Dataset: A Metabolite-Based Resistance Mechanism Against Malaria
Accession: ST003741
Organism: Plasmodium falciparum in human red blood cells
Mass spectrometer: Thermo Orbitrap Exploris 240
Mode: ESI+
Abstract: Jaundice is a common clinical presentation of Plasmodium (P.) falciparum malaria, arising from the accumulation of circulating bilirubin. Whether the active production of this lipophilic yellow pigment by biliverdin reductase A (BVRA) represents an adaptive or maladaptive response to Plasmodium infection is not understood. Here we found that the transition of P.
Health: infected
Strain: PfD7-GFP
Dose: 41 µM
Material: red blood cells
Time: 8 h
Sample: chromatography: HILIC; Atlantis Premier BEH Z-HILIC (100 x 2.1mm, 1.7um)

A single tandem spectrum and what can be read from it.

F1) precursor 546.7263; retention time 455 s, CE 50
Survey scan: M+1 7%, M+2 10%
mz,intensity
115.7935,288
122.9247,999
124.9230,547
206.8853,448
Reads as inorganic or metal-containing ion.
